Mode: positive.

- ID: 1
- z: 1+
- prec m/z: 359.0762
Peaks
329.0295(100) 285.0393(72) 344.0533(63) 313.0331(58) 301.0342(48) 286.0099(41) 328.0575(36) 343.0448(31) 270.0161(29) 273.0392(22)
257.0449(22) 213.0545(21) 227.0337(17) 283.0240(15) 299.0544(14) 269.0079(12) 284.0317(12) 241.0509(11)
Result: Tentatively COc1cc2c(=O)oc3c(OC)c(OC)cc4c(=O)oc(c1OC)c2c34 or a related isomer (C18H14O8, [M+H]+). Eluted at 461 s.
Structure candidates for C18H14O8 [M+H]+, most likely first: COc1cc2c(=O)oc3c(OC)c(OC)cc4c(=O)oc(c1OC)c2c34, p=0.14 | other, p=0.86
Peak formulas, by exact mass: 213.0545 = C13H9O3+ | 227.0337 = C13H7O4+ | 257.0449 = C14H9O5+ | 273.0392 = C14H9O6+ | 284.0317 = C15H8O6+• | 285.0393 = C15H9O6+ | 299.0544 = C16H11O6+ | 301.0342 = C15H9O7+ | 313.0331 = C16H9O7+ | 328.0575 = C17H12O7+• | 329.0295 = C16H9O8+ | 343.0448 = C17H11O8+ | 344.0533 = C17H12O8+•

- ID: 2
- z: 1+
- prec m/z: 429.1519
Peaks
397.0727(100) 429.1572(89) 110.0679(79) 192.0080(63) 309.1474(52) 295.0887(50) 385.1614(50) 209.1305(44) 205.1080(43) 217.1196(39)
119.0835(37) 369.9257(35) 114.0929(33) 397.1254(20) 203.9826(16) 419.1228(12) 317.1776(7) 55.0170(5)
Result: Precursor loses CH4O to 397.1254, CO2 to 385.1614. Eluted at 462 s.

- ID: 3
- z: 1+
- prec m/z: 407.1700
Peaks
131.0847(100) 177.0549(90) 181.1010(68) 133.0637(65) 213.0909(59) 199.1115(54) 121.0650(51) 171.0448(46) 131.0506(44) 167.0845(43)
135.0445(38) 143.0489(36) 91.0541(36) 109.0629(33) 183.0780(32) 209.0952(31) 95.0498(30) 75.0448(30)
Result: C21H27O8+; most likely C21H26O8 as [M+H]+. No structure assigned. Eluted at 462 s.
Peak formulas, by exact mass: 75.0448 = C3H7O2+ | 91.0541 = C7H7+ | 95.0498 = C6H7O+ | 121.0650 = C8H9O+ | 131.0847 = C10H11+ | 133.0637 = C9H9O+ | 135.0445 = C8H7O2+ | 143.0489 = C10H7O+ | 167.0845 = C13H11+ | 171.0448 = C11H7O2+ | 177.0549 = C10H9O3+ | 181.1010 = C14H13+ | 199.1115 = C14H15O+ | 209.0952 = C15H13O+ | 213.0909 = C14H13O2+

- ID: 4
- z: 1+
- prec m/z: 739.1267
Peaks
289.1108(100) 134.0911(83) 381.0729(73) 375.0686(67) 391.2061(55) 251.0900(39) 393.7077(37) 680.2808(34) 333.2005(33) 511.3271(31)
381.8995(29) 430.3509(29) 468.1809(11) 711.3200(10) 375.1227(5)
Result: Composition C36H28NaO16+; not identified further. Another ion of the same compound would help confirm this. Eluted at 464 s.

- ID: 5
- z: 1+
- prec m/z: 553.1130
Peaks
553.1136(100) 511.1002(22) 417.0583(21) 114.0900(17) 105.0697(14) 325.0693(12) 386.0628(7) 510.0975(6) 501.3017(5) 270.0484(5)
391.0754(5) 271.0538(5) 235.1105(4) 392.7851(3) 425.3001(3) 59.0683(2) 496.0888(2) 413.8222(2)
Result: Precursor loses C2H2O to 511.1002. Low-mass fragments fit 105.0697 C8H9+. Eluted at 466 s.

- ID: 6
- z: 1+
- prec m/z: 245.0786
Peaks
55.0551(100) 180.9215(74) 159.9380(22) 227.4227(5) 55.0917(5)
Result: C12H14NaO4+; most likely C12H14O4 as [M+Na]+. No structure assigned. Another ion of the same compound would help confirm this. Eluted at 469 s.
Peak formulas, by exact mass: 55.0551 = C4H7+

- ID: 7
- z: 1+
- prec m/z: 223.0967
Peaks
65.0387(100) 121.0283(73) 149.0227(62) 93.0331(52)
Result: Tentatively Diethyl phthalate, CCOC(=O)c1ccccc1C(=O)OCC (C12H14O4, [M+H]+). Eluted at 470 s.
Structure candidates for C12H14O4 [M+H]+, most likely first: Diethyl phthalate, CCOC(=O)c1ccccc1C(=O)OCC, p=0.53 | Monobutyl phthalate, CCCCOC(=O)c1ccccc1C(=O)O, p=0.06 | 3,3-diethoxy-2-benzofuran-1-one, CCOC1(OCC)OC(=O)c2ccccc21, p=0.04 | other, p=0.37
Peak formulas, by exact mass: 65.0387 = C5H5+ | 93.0331 = C6H5O+ | 121.0283 = C7H5O2+ | 149.0227 = C8H5O3+

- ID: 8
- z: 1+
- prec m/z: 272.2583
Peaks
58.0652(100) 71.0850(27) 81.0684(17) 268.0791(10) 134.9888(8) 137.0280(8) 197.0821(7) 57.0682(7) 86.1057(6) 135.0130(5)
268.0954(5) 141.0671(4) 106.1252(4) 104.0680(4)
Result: C16H34NO2+; most likely C16H33NO2 as [M+H]+. No structure assigned. This scan alone may not settle the call. Eluted at 472 s.
Structure candidates, most likely first: 2-(Dodecyldimethylammonio)acetate, CCCCCCCCCCCC[N+](C)(C)CC(=O)[O-] as [M+H]+, p=0.29 | 7Z-Tetradecenyl acetate, CCCCCCC=CCCCCCCOC(C)=O as [M+NH4]+, p=0.03 | 9E-Tetradecenyl acetate, CCCCC=CCCCCCCCCOC(C)=O as [M+NH4]+, p=0.03 | other, p=0.65
Peak formulas, by exact mass: 58.0652 = C3H8N+ | 71.0850 = C5H11+

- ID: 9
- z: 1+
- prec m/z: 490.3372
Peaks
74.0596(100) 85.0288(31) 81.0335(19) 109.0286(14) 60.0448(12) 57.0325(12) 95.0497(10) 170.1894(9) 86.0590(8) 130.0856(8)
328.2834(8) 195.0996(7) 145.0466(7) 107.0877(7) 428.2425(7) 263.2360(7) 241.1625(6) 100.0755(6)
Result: Low-mass fragments fit 109.0286 C6H5O2+, 100.0755 C5H10NO+, 85.0288 C4H5O2+, 81.0335 C5H5O+, 74.0596 C3H8NO+, 60.0448 C2H6NO+. Eluted at 473 s.

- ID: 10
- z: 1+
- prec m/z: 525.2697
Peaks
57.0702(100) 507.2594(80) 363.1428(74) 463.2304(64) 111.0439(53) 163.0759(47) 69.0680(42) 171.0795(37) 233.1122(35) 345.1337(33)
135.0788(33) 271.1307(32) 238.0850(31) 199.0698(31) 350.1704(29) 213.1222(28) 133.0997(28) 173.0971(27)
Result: Precursor loses H2O to 507.2594. Low-mass fragments fit 111.0439 C6H7O2+, 57.0702 C4H9+. Eluted at 475 s.

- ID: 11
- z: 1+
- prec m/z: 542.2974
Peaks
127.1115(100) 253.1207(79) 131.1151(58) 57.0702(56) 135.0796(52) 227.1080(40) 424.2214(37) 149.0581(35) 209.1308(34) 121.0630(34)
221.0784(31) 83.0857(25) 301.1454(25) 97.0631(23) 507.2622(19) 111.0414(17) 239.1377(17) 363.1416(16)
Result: Low-mass fragments fit 127.1115 C8H15O+, 83.0857 C6H11+, 57.0702 C4H9+. Eluted at 475 s.

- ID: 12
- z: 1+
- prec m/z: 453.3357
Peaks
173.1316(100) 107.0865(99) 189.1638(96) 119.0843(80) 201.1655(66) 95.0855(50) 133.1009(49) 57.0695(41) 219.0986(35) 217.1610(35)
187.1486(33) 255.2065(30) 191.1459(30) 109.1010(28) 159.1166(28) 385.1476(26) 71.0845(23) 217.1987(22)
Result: Composition C30H45O3+; not identified further. Eluted at 481 s.

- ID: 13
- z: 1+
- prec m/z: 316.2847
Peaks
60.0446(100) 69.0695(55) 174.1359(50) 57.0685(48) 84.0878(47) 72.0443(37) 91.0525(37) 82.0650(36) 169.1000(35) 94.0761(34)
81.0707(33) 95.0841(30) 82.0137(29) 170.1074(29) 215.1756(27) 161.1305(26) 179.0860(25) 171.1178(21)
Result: C18H38NO3+; most likely C18H37NO3 as [M+H]+. No structure assigned. Eluted at 481 s.

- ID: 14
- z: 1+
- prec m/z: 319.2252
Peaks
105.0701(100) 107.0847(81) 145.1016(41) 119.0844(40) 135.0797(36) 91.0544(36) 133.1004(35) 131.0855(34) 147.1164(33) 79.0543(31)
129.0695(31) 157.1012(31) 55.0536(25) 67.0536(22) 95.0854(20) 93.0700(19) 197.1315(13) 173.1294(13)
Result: Low-mass fragments fit 157.1012 C12H13+, 147.1164 C11H15+, 133.1004 C10H13+, 131.0855 C10H11+, 129.0695 C10H9+, 105.0701 C8H9+, 95.0854 C7H11+, 93.0700 C7H9+, 91.0544 C7H7+, 79.0543 C6H7+, 67.0536 C5H7+, 55.0536 C4H7+. Eluted at 485 s.

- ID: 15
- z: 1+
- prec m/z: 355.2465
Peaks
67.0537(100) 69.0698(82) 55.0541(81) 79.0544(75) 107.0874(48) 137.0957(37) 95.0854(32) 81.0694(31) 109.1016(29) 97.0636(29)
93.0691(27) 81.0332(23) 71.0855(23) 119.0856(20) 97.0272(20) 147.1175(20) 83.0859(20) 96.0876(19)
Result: Tentative composition C18H36NaO5+. Another ion of the same compound would help confirm this. Eluted at 488 s.
Peak formulas, by exact mass: 55.0541 = C4H7+ | 67.0537 = C5H7+ | 69.0698 = C5H9+ | 71.0855 = C5H11+ | 79.0544 = C6H7+ | 81.0332 = C5H5O+ | 81.0694 = C6H9+ | 83.0859 = C6H11+ | 93.0691 = C7H9+ | 95.0854 = C7H11+ | 109.1016 = C8H13+ | 119.0856 = C9H11+ | 137.0957 = C9H13O+ | 147.1175 = C11H15+

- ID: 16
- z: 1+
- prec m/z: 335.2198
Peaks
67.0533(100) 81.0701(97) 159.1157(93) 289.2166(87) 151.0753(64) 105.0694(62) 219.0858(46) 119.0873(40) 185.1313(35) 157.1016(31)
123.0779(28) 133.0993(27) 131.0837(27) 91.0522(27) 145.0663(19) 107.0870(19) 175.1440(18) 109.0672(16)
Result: Tentative composition C18H32NaO4+. Eluted at 491 s.
Peak formulas, by exact mass: 67.0533 = C5H7+ | 81.0701 = C6H9+ | 105.0694 = C8H9+ | 123.0779 = C6H12NaO+ | 151.0753 = C9H11O2+ | 157.1016 = C12H13+ | 159.1157 = C12H15+

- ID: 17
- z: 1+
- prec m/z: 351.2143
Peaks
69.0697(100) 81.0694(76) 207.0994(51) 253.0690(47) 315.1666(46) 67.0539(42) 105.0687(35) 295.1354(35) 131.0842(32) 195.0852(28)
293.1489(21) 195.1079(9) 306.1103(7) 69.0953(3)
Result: Low-mass fragments fit 81.0694 C6H9+, 69.0697 C5H9+, 67.0539 C5H7+. Eluted at 492 s.

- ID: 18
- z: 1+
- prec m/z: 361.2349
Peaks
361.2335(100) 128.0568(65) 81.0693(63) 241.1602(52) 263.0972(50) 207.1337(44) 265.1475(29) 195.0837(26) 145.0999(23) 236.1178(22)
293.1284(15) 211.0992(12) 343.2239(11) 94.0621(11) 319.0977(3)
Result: Tentative composition C20H34NaO4+. This scan alone may not settle the call. Eluted at 493 s.

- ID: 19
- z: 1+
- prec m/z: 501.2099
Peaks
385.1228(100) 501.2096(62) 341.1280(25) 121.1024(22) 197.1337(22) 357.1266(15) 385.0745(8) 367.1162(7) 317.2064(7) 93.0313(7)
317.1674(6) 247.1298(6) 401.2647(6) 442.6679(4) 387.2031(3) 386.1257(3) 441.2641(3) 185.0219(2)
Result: Tentative composition C25H34NaO9+. Another ion of the same compound would help confirm this. Eluted at 499 s.

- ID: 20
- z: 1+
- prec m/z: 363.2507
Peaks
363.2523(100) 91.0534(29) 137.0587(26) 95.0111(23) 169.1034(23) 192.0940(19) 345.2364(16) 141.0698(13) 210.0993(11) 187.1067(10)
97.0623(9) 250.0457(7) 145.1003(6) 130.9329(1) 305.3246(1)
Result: Tentative composition C20H36NaO4+. Eluted at 502 s.
Peak formulas, by exact mass: 91.0534 = C7H7+ | 95.0111 = C3H4NaO2+ | 97.0623 = C4H10NaO+ | 137.0587 = C8H9O2+ | 141.0698 = C11H9+ | 145.1003 = C11H13+ | 363.2523 = C20H36NaO4+ precursor

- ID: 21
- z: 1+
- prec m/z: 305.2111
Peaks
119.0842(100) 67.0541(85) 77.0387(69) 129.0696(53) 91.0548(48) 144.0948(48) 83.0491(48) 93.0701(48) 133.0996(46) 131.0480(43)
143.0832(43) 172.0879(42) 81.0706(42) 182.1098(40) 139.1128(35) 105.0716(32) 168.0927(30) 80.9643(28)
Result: Composition C19H29O3+; not identified further. Eluted at 502 s.
Structure candidates for C19H28O3 [M+H]+, most likely first: CC12CCC3C(CCC4CC(=O)OCC43C)C1C=CCC2O, p=0.10 | 2-hydroxytestosterone, CC12CC(O)C(=O)C=C1CCC1C2CCC2(C)C(O)CCC12, p=0.08 | 19-Hydroxytestosterone, CC12CCC3C(CCC4=CC(=O)CCC43CO)C1CCC2O, p=0.07 | other, p=0.75
Peak formulas, by exact mass: 67.0541 = C5H7+ | 77.0387 = C6H5+ | 81.0706 = C6H9+ | 83.0491 = C5H7O+ | 91.0548 = C7H7+ | 93.0701 = C7H9+ | 129.0696 = C10H9+ | 131.0480 = C9H7O+ | 172.0879 = C12H12O+•

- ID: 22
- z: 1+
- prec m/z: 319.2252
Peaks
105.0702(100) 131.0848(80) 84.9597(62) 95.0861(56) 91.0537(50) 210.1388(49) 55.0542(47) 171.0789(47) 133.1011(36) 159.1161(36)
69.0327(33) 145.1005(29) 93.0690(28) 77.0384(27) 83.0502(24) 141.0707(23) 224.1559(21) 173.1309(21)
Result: Low-mass fragments fit 159.1161 C12H15+, 145.1005 C11H13+, 133.1011 C10H13+, 131.0848 C10H11+, 105.0702 C8H9+, 91.0537 C7H7+, 77.0384 C6H5+, 55.0542 C4H7+. Eluted at 512 s.

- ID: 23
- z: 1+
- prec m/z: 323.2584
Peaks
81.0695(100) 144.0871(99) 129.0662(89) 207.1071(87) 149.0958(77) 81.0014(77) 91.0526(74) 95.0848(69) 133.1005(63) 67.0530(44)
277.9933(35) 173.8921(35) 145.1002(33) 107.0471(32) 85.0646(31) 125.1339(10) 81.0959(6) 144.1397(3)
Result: Tentative composition C20H35O3+. Much of the strong signal is not assigned to this ion. Eluted at 512 s.

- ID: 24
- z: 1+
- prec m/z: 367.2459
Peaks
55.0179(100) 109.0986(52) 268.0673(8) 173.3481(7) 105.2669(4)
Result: Tentative composition C19H36NaO5+. Eluted at 513 s.
Peak formulas, by exact mass: 55.0179 = C3H3O+

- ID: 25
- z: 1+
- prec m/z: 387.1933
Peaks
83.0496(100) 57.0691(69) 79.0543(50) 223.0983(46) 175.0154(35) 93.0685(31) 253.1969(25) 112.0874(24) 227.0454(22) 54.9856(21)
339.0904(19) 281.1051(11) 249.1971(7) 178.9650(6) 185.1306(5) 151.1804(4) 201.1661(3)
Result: Low-mass fragments fit 83.0496 C5H7O+, 79.0543 C6H7+. Eluted at 514 s.

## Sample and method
Organism: Austrobuxus carunculatus
Preparation in this study: Fruit extracted with ethyl acetate; Agilent 6540 Q-TOF LC-MS/MS, DDA, positive ionisation.
Run details: material: fruit; extract: ethyl acetate; method: Agilent 6540 Q-TOF, DDA, positive mode
Title: Austrobuxus carunculatus submission
